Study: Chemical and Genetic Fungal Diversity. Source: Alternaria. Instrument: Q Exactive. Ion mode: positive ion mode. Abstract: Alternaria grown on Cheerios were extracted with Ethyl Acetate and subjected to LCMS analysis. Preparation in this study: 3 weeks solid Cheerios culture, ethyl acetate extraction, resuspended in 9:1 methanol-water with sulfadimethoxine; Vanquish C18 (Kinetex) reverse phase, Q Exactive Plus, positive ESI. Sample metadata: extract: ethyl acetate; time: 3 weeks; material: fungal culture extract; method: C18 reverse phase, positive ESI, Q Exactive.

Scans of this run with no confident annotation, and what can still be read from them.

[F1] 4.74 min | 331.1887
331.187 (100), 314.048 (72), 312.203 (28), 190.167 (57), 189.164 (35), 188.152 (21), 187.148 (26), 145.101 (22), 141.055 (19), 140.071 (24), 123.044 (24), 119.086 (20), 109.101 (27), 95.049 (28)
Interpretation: Best ion formula, uncertain: C18H28NaO4+. This ion alone may not settle the call.

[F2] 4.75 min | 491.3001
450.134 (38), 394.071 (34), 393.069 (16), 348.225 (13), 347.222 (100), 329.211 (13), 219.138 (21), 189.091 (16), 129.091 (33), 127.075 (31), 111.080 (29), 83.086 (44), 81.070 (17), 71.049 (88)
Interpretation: Fragment formulas: 347.222 C21H31O4+, 129.091 C7H13O2+, 83.086 C6H11+, 71.049 C4H7O+. Best ion formula, uncertain: C28H43O7+.

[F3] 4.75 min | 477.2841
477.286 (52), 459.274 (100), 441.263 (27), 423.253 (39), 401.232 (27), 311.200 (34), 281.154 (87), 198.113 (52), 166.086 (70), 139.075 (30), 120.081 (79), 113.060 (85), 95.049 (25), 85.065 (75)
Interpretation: Precursor loses H2O to 459.274, 2 H2O to 441.263, 3 H2O to 423.253. By mass alone: 166.086 C9H12NO2+, 139.075 C8H11O2+, 120.081 C8H10N+, 113.060 C6H9O2+, 85.065 C5H9O+. Commonly read as 120.081 (phenylalanine immonium), though other structures fit.

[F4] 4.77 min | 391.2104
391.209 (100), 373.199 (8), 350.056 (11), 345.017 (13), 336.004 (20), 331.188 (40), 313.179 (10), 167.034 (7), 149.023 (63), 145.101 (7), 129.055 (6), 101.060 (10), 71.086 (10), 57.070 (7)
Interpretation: Fragment formulas: 331.188 C18H28NaO4+, 149.023 C8H5O3+. Best ion formula, uncertain: C20H32NaO6+.

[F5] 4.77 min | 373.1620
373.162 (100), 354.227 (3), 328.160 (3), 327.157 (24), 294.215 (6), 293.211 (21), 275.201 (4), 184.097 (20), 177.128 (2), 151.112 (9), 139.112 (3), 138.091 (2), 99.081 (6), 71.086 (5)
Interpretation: Main product ions: 327.157 C18H24NaO4+, 151.112 C10H15O+, 99.081 C6H11O+, 71.086 C5H11+. Best ion formula, uncertain: C19H26NaO6+.

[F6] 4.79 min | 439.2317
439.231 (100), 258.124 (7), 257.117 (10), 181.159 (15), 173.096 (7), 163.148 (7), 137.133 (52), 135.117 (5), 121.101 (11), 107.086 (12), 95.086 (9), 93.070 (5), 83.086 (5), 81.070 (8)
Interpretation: C22H32N4NaO4+; most likely C22H32N4O4 as [M+Na]+. No structure assigned. Class: Carboxylic acids and derivatives. This ion alone may not settle the call.

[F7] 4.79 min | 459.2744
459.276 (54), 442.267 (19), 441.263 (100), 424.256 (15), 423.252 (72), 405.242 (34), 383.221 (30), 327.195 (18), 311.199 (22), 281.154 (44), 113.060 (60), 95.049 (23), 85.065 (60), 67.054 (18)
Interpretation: Fragments: 441.263 C27H37O5+, 423.252 C27H35O4+. C27H39O6+; most likely C27H38O6 as [M+H]+. No structure assigned.

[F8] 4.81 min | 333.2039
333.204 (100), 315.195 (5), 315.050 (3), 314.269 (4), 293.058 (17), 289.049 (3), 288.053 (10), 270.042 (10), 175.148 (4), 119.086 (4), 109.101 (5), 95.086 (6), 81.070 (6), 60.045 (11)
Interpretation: C18H30NaO4+; most likely C18H30O4 as [M+Na]+. No structure assigned. A better scan would help confirm this.

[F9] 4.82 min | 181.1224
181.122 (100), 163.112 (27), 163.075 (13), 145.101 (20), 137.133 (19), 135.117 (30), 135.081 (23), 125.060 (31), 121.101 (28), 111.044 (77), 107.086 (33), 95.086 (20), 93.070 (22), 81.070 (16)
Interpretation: Peaks explained: 163.112 C11H15O+, 125.060 C7H9O2+, 111.044 C6H7O2+, 107.086 C8H11+. C11H17O2+; most likely C11H16O2 as [M+H]+. No structure assigned.

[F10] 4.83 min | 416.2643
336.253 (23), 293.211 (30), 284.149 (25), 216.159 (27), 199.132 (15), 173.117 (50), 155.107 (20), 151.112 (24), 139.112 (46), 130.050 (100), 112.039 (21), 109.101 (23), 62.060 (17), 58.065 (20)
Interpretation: C21H38NO7+; most likely C21H37NO7 as [M+H]+. No structure assigned. A better scan would help confirm this.

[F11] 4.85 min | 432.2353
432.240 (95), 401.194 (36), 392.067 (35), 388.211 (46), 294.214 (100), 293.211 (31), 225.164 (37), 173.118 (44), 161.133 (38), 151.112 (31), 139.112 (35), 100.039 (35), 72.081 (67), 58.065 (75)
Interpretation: Precursor loses CH5N to 401.194. By mass alone: 173.118 C9H17O3+, 161.133 C12H17+, 139.112 C9H15O+, 72.081 C4H10N+, 58.065 C3H8N+.

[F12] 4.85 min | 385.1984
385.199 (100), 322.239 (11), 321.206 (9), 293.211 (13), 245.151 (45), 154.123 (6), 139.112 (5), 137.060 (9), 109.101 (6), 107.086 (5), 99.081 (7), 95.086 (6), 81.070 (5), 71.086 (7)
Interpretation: C21H30NaO5+; most likely C21H30O5 as [M+Na]+. No structure assigned. A better scan would help confirm this.

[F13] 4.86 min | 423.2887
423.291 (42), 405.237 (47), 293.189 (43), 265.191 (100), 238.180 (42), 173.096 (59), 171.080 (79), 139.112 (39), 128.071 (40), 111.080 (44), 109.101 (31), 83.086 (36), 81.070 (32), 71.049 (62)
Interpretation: Best ion formula, uncertain: C28H39O3+. A better scan would help confirm this.

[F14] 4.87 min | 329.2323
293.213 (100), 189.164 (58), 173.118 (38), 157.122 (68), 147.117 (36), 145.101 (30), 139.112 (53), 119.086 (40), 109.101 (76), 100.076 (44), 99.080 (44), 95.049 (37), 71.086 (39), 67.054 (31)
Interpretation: Peaks explained: 157.122 C9H17O2+, 139.112 C9H15O+, 109.101 C8H13+, 99.080 C6H11O+. C18H33O5+; most likely C18H32O5 as [M+H]+. No structure assigned.

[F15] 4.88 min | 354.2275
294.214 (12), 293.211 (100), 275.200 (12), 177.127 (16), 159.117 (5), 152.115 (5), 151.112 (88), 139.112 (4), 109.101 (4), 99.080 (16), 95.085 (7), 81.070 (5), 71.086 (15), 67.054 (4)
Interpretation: Fragment formulas: 293.211 C18H29O3+, 151.112 C10H15O+, 99.080 C6H11O+. Best ion formula, uncertain: C19H32NO5+.
